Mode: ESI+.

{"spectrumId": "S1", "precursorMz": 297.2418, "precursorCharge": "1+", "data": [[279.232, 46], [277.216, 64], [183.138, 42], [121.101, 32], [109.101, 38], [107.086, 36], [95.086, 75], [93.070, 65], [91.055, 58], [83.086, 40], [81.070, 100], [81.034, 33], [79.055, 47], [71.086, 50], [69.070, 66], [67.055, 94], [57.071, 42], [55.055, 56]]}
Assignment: Tentatively the lipid FA 18:1;O2 (C18H34O4, [M+H-H2O]+). RT = 3.1 min.
Fragment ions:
  m/z 55.055 C4H7+
  m/z 57.071 C4H9+
  m/z 67.055 C5H7+
  m/z 69.070 C5H9+
  m/z 71.086 C5H11+
  m/z 79.055 C6H7+
  m/z 81.034 C5H5O+
  m/z 81.070 C6H9+
  m/z 83.086 C6H11+
  m/z 91.055 C7H7+
  m/z 93.070 C7H9+
  m/z 95.086 C7H11+
  m/z 107.086 C8H11+
  m/z 109.101 C8H13+
  m/z 121.101 C9H13+
  m/z 183.138 C11H19O2+
  m/z 279.232 C18H31O2+

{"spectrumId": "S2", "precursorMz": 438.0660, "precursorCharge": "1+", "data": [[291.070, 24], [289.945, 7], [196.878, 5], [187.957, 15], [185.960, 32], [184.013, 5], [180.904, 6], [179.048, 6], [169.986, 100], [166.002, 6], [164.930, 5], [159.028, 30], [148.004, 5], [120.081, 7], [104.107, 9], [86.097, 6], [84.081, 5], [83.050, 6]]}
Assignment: Fragments with one fitting formula: 120.081 C8H10N+, 104.107 C5H14NO+, 86.097 C5H12N+, 84.081 C5H10N+, 83.050 C5H7O+. RT = 0.4 min

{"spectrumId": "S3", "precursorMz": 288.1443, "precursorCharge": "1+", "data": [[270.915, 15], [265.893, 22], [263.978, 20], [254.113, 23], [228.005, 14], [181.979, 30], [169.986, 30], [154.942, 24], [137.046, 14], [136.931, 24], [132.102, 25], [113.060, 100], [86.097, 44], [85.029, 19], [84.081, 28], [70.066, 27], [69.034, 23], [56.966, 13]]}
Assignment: Tentative composition C13H22NO6+. The call may need more than this one scan. RT = 0.7 min.
Fragment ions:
  m/z 69.034 C4H5O+
  m/z 85.029 C4H5O2+
  m/z 113.060 C6H9O2+
  m/z 137.046 C4H9O5+

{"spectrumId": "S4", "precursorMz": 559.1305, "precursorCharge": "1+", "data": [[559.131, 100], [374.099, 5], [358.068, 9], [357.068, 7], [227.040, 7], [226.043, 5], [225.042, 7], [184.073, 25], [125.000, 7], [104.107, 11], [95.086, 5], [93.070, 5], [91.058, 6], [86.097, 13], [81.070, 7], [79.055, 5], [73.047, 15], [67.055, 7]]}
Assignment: Fragments with one fitting formula: 104.107 C5H14NO+, 95.086 C7H11+, 93.070 C7H9+, 86.097 C5H12N+, 81.070 C6H9+, 79.055 C6H7+, 67.055 C5H7+. Commonly read as 104.107 (choline), though other structures fit. RT = 3.4 min

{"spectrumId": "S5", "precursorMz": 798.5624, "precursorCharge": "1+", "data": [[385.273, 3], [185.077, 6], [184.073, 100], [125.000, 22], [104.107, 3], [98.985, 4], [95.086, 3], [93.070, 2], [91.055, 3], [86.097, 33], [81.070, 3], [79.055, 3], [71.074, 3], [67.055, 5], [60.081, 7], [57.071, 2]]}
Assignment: Tentatively the lipid PC 36:4;O (C44H80NO9P, [M+H]+). RT = 3.7 min.
Fragment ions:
  m/z 60.081 C3H10N+
  m/z 67.055 C5H7+
  m/z 86.097 C5H12N+
  m/z 98.985 H4O4P+
  m/z 125.000 C2H6O4P+
  m/z 184.073 C5H15NO4P+

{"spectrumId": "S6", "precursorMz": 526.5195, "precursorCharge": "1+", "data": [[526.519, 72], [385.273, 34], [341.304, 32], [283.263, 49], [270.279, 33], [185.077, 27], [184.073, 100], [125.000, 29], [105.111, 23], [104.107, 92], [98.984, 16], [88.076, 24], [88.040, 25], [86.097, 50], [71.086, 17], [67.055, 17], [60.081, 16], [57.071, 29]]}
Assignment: Fragments with one fitting formula: 104.107 C5H14NO+, 88.076 C4H10NO+, 88.040 C3H6NO2+, 86.097 C5H12N+, 71.086 C5H11+, 67.055 C5H7+, 60.081 C3H10N+, 57.071 C4H9+. Commonly read as 104.107 (choline), though other structures fit. RT = 3.6 min

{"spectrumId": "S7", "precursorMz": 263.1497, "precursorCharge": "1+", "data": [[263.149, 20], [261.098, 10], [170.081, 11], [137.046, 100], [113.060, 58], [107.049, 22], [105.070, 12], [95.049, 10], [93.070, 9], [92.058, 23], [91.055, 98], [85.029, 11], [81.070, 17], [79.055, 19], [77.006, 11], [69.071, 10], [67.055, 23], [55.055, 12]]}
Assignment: Tentative composition C13H19N4O2+. RT = 2.4 min.
Fragment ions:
  m/z 55.055 C4H7+
  m/z 67.055 C5H7+
  m/z 69.071 C5H9+
  m/z 79.055 C6H7+
  m/z 81.070 C6H9+
  m/z 85.029 C4H5O2+
  m/z 91.055 C7H7+
  m/z 93.070 C7H9+
  m/z 95.049 C6H7O+
  m/z 105.070 C8H9+
  m/z 107.049 C7H7O+
  m/z 113.060 C6H9O2+
  m/z 137.046 C5H5N4O+
  m/z 170.081 C6H10N4O2+•
  m/z 263.149 C13H19N4O2+ (precursor)

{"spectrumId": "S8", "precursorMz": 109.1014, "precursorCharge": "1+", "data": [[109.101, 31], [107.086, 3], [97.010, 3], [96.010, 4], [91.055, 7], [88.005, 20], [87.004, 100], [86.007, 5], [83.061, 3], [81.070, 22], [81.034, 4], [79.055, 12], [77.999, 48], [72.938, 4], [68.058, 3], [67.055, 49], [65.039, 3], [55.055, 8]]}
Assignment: The ion is C8H13+. May be an in-source fragment. Some main peaks are unassigned, so the spectrum may be mixed. RT = 2.6 min

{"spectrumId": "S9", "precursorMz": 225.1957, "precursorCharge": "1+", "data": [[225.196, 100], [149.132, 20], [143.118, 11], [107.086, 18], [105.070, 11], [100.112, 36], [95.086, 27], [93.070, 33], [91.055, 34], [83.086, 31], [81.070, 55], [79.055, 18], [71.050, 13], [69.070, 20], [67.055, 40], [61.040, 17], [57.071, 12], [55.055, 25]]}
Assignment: C13H25N2O+; most likely C13H24N2O as [M+H]+. No structure assigned. RT = 2.7 min.
Fragment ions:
  m/z 55.055 C4H7+
  m/z 57.071 C4H9+
  m/z 67.055 C5H7+
  m/z 69.070 C5H9+
  m/z 71.050 C4H7O+
  m/z 79.055 C6H7+
  m/z 81.070 C6H9+
  m/z 83.086 C6H11+
  m/z 91.055 C7H7+
  m/z 93.070 C7H9+
  m/z 95.086 C7H11+
  m/z 100.112 C6H14N+
  m/z 105.070 C8H9+
  m/z 107.086 C8H11+
  m/z 143.118 C7H15N2O+
  m/z 149.132 C11H17+
  m/z 225.196 C13H25N2O+ (precursor)
Ranked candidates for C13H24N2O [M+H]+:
  Dicyclohexylurea, O=C(NC1CCCCC1)NC1CCCCC1, p=11%
  other, p=89%

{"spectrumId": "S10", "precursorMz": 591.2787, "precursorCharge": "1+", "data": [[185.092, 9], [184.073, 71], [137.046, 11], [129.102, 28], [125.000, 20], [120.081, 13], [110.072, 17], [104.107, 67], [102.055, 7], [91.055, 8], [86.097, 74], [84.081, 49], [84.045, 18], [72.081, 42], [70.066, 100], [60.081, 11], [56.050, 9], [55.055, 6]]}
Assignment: Fragments with one fitting formula: 120.081 C8H10N+, 110.072 C5H8N3+, 104.107 C5H14NO+, 102.055 C4H8NO2+, 91.055 C7H7+, 86.097 C5H12N+, 84.081 C5H10N+, 84.045 C4H6NO+, 72.081 C4H10N+, 70.066 C4H8N+, 60.081 C3H10N+, 56.050 C3H6N+, 55.055 C4H7+. Commonly read as 110.072 (histidine immonium), 104.107 (choline), 84.081 (lysine or pipecolate immonium), though other structures fit. RT = 2.2 min

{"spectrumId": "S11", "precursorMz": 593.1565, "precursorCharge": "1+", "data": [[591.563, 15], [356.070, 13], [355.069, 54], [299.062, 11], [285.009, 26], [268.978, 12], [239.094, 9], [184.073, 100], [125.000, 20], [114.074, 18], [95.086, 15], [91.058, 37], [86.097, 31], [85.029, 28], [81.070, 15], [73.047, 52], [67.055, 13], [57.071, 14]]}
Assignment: Fragments with one fitting formula: 95.086 C7H11+, 86.097 C5H12N+, 85.029 C4H5O2+, 81.070 C6H9+, 67.055 C5H7+, 57.071 C4H9+. RT = 3.6 min

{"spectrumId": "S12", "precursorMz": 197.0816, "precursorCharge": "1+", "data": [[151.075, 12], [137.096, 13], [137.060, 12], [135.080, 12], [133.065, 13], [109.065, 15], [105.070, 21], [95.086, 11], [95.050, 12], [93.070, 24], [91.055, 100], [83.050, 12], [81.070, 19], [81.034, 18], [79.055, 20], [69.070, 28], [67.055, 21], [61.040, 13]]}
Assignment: Tentative composition C10H13O4+. RT = 2.2 min.
Fragment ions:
  m/z 67.055 C5H7+
  m/z 69.070 C5H9+
  m/z 79.055 C6H7+
  m/z 81.034 C5H5O+
  m/z 81.070 C6H9+
  m/z 83.050 C5H7O+
  m/z 91.055 C7H7+
  m/z 93.070 C7H9+
  m/z 95.050 C6H7O+
  m/z 95.086 C7H11+
  m/z 105.070 C8H9+
  m/z 109.065 C7H9O+
  m/z 133.065 C9H9O+
  m/z 135.080 C9H11O+
  m/z 137.060 C8H9O2+
  m/z 151.075 C9H11O2+

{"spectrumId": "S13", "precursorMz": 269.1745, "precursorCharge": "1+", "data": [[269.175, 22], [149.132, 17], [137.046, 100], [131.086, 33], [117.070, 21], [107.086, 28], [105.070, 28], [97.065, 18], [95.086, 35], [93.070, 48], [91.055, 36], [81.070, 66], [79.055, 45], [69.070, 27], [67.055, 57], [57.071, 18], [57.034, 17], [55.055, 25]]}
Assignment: The ion is C15H25O4+. RT = 2.5 min.
Fragment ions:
  m/z 55.055 C4H7+
  m/z 57.034 C3H5O+
  m/z 57.071 C4H9+
  m/z 67.055 C5H7+
  m/z 69.070 C5H9+
  m/z 79.055 C6H7+
  m/z 81.070 C6H9+
  m/z 91.055 C7H7+
  m/z 93.070 C7H9+
  m/z 95.086 C7H11+
  m/z 97.065 C6H9O+
  m/z 105.070 C8H9+
  m/z 107.086 C8H11+
  m/z 117.070 C9H9+
  m/z 131.086 C10H11+
  m/z 149.132 C11H17+
  m/z 269.175 C15H25O4+ (precursor)

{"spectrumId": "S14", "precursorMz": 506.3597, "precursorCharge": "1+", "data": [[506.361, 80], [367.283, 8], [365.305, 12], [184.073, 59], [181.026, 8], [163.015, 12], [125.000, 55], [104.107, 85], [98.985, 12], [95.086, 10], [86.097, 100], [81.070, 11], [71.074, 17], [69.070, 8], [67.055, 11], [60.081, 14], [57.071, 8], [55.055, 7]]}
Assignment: C26H53NO6P+; most likely C26H52NO6P as [M+H]+. No structure assigned. RT = 2.9 min.
Fragment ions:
  m/z 55.055 C4H7+
  m/z 57.071 C4H9+
  m/z 60.081 C3H10N+
  m/z 67.055 C5H7+
  m/z 69.070 C5H9+
  m/z 81.070 C6H9+
  m/z 86.097 C5H12N+
  m/z 95.086 C7H11+
  m/z 98.985 H4O4P+
  m/z 104.107 C5H14NO+
  m/z 125.000 C2H6O4P+
  m/z 163.015 C5H8O4P+
  m/z 181.026 C5H10O5P+
  m/z 184.073 C5H15NO4P+
  m/z 365.305 C23H41O3+
  m/z 506.361 C26H53NO6P+ (precursor)

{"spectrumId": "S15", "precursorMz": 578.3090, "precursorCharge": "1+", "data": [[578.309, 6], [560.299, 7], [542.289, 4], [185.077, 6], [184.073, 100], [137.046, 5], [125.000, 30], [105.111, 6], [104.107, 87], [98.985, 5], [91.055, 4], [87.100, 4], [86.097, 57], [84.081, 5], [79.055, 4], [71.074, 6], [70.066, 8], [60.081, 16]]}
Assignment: Ranked ion formulas (unconfirmed): C32H45NNaO7+ 0.10. Fragments with one fitting formula: 104.107 C5H14NO+, 86.097 C5H12N+, 84.081 C5H10N+, 70.066 C4H8N+, 60.081 C3H10N+. Commonly read as 104.107 (choline), though other structures fit. RT = 2.4 min

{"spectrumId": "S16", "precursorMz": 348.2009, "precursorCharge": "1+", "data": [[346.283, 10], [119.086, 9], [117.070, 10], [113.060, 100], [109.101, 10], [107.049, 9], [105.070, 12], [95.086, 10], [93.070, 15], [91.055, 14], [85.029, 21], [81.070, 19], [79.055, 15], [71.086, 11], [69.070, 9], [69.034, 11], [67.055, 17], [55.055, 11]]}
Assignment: C16H30NO7+; most likely C16H26O7 as [M+NH4]+. No structure assigned. A better scan would help confirm this. RT = 2.7 min.
Fragment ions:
  m/z 55.055 C4H7+
  m/z 67.055 C5H7+
  m/z 69.034 C4H5O+
  m/z 69.070 C5H9+
  m/z 71.086 C5H11+
  m/z 79.055 C6H7+
  m/z 81.070 C6H9+
  m/z 85.029 C4H5O2+
  m/z 91.055 C7H7+
  m/z 93.070 C7H9+
  m/z 95.086 C7H11+
  m/z 105.070 C8H9+
  m/z 107.049 C7H7O+
  m/z 109.101 C8H13+
  m/z 113.060 C6H9O2+
  m/z 117.070 C9H9+
  m/z 119.086 C9H11+
Ranked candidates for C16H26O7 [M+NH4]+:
  Tetraethylene glycol dimethacrylate, C=C(C)C(=O)OCCOCCOCCOCCOC(=O)C(=C)C, p=37%
  other, p=63%

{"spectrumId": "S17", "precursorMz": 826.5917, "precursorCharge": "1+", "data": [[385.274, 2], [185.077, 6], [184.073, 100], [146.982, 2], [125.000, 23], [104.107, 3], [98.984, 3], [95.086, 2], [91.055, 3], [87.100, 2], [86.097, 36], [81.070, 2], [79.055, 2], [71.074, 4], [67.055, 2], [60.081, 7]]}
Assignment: C46H85NO9P+; most likely C46H84NO9P as [M+H]+. No structure assigned. Likely class: Glycerophospholipids. RT = 3.8 min.
Fragment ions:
  m/z 60.081 C3H10N+
  m/z 86.097 C5H12N+
  m/z 125.000 C2H6O4P+
  m/z 184.073 C5H15NO4P+

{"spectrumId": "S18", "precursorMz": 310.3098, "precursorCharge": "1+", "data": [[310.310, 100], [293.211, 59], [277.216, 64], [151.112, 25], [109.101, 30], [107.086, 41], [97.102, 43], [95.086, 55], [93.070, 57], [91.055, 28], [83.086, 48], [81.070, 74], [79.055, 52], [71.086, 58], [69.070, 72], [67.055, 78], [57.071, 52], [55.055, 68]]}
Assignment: Tentative composition C20H40NO+. RT = 3.3 min.
Fragment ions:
  m/z 55.055 C4H7+
  m/z 57.071 C4H9+
  m/z 67.055 C5H7+
  m/z 69.070 C5H9+
  m/z 71.086 C5H11+
  m/z 79.055 C6H7+
  m/z 81.070 C6H9+
  m/z 83.086 C6H11+
  m/z 91.055 C7H7+
  m/z 93.070 C7H9+
  m/z 95.086 C7H11+
  m/z 97.102 C7H13+
  m/z 107.086 C8H11+
  m/z 109.101 C8H13+
  m/z 151.112 C10H15O+
  m/z 310.310 C20H40NO+ (precursor)

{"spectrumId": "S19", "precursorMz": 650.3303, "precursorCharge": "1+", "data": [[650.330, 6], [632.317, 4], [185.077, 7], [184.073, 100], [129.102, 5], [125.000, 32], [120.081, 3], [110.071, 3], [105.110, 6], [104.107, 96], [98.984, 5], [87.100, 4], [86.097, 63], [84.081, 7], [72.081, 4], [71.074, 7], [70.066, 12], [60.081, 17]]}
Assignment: Tentative composition C30H53NO12P+. RT = 2.3 min.
Fragment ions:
  m/z 60.081 C3H10N+
  m/z 70.066 C4H8N+
  m/z 84.081 C5H10N+
  m/z 86.097 C5H12N+
  m/z 98.984 H4O4P+
  m/z 104.107 C5H14NO+
  m/z 125.000 C2H6O4P+
  m/z 184.073 C5H15NO4P+
  m/z 650.330 C30H53NO12P+ (precursor)

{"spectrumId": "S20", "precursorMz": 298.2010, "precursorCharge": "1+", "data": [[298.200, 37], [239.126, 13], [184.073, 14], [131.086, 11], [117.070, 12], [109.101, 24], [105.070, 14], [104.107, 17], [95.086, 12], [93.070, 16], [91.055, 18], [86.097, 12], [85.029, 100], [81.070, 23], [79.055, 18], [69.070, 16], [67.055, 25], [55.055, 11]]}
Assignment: Probably CAR 9:2, C16H27NO4, as [M+H]+. RT = 2.4 min.
Fragment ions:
  m/z 55.055 C4H7+
  m/z 67.055 C5H7+
  m/z 69.070 C5H9+
  m/z 79.055 C6H7+
  m/z 81.070 C6H9+
  m/z 85.029 C4H5O2+
  m/z 86.097 C5H12N+
  m/z 91.055 C7H7+
  m/z 93.070 C7H9+
  m/z 95.086 C7H11+
  m/z 104.107 C5H14NO+
  m/z 105.070 C8H9+
  m/z 109.101 C8H13+
  m/z 117.070 C9H9+
  m/z 131.086 C10H11+
  m/z 184.073 C9H12O4+•
  m/z 298.200 C16H28NO4+ (precursor)

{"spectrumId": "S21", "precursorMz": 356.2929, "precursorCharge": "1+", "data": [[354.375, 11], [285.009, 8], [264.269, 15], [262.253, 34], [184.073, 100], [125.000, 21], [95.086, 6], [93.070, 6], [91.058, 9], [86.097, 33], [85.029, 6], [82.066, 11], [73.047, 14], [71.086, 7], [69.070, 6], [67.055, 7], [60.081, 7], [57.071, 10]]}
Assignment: Fragments with one fitting formula: 95.086 C7H11+, 93.070 C7H9+, 86.097 C5H12N+, 85.029 C4H5O2+, 82.066 C5H8N+, 71.086 C5H11+, 69.070 C5H9+, 67.055 C5H7+, 60.081 C3H10N+, 57.071 C4H9+. RT = 3.6 min

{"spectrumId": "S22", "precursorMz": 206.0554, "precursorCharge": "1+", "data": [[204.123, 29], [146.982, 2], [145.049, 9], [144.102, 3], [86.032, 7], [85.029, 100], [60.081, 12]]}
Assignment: The ion is C5H14NNaO4P+. Another ion of the same compound would help confirm this. RT = 0.3 min

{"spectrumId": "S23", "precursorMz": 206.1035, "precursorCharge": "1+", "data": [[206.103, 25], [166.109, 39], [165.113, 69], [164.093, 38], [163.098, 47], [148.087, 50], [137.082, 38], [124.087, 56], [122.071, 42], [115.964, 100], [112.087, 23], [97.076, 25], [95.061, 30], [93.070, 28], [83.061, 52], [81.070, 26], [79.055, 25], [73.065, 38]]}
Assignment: Neutral losses: C2H2O to 164.093, HNCO to 163.098. Fragments with one fitting formula: 148.087 C8H10N3+, 124.087 C6H10N3+, 122.071 C6H8N3+, 112.087 C5H10N3+, 97.076 C5H9N2+, 95.061 C5H7N2+, 83.061 C4H7N2+, 73.065 C4H9O+. RT = 4.3 min

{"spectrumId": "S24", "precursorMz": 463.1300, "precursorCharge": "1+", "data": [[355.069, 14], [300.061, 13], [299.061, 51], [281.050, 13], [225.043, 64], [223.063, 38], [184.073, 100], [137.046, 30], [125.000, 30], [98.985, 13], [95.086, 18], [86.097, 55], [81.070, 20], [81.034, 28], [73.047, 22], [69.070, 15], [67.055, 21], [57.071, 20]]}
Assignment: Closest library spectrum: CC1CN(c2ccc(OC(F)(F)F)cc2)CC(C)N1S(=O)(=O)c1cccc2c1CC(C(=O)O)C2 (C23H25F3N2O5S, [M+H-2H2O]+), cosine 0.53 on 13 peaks; too weak to name it. Fragments with one fitting formula: 95.086 C7H11+, 86.097 C5H12N+, 81.070 C6H9+, 81.034 C5H5O+, 69.070 C5H9+, 67.055 C5H7+, 57.071 C4H9+. RT = 3.2 min

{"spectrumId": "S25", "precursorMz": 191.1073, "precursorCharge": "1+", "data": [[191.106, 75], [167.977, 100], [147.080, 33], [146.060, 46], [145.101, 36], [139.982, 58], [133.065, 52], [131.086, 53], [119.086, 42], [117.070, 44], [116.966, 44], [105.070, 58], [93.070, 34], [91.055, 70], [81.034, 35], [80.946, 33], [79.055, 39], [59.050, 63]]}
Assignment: Fragments with one fitting formula: 145.101 C11H13+, 131.086 C10H11+, 119.086 C9H11+, 117.070 C9H9+, 105.070 C8H9+, 93.070 C7H9+, 91.055 C7H7+, 81.034 C5H5O+, 79.055 C6H7+, 59.050 C3H7O+. Commonly read as 91.055 (benzyl or tropylium), though other structures fit. RT = 2.2 min

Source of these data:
Organism or sample type: Mus musculus
Instrument: Q Exactive
This injection: method: C8 column, positive mode, Q Exactive; extract: dichloromethane-methanol (3:1); material: heart slices
Data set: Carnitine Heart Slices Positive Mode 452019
